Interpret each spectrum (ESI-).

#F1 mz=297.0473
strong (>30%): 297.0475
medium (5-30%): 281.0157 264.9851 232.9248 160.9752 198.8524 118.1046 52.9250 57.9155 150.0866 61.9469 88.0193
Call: Likely inorganic or metal-containing ion. (p = 0.65) The spectrum may be mixed. Observed at 16.8 min. Energy setting: 30.

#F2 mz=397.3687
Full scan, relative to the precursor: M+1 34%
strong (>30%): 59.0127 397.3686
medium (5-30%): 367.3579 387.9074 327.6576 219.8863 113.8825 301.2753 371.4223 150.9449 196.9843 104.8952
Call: Composition C25H49O3-; not identified further. This scan alone may not settle the call. Observed at 16.8 min. Energy setting: 30.

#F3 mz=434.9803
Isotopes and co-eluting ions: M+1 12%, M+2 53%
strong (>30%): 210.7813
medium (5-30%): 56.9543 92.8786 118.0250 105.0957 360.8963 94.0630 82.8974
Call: Likely inorganic or metal-containing ion. (p = 0.65). Observed at 16.9 min. Energy setting: 30.

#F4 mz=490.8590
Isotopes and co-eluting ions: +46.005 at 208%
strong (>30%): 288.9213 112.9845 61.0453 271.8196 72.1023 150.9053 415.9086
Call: Likely inorganic or metal-containing ion. (p = 0.65). Observed at 16.9 min. Energy setting: 30.

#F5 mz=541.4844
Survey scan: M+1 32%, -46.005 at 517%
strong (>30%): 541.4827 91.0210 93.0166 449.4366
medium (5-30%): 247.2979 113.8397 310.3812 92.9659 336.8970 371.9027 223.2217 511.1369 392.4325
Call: Composition C33H65O5-; not identified further. Another ion of the same compound would help confirm this. Some main peaks are unassigned, so the spectrum may be mixed. Observed at 16.9 min. Energy setting: 30.

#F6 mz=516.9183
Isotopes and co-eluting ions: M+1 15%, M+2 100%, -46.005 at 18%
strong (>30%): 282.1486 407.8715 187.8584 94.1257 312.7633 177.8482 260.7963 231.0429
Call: Likely inorganic or metal-containing ion. (p = 0.65). Observed at 16.9 min. Energy setting: 30.

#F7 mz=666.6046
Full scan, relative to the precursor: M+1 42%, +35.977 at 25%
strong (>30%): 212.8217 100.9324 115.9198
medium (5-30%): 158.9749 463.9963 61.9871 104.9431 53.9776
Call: Tentative composition C41H80NO5-. Some main peaks are unassigned, so the spectrum may be mixed. Observed at 16.9 min. Energy setting: 30.

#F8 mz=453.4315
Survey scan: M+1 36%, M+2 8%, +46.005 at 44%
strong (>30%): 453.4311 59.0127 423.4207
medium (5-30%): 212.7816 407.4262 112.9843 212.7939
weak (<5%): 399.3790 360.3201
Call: Composition C29H57O3-; not identified further. Observed at 17.0 min. Energy setting: 30.

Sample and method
Instrument: Thermo Q Exactive HF-X Orbitrap
Study design: Lipidomics of plasma lipoprotein fractions separated by size exclusion chromatography from transgenic mice carrying human PNPLA3 I148M or wild-type PNPLA3. The aim is to compare triglyceride abundance across VLDL fractions to assess VLDL secretion differences.
Run type: pooled QC
Method: reversed phase C30, polarity switching
This injection: chromatography: Reversed phase; Thermo Accucore C30 (150 x 2.1 mm, 2.6 µm); sec fraction: QC Pool; material: Blood (plasma)
Study: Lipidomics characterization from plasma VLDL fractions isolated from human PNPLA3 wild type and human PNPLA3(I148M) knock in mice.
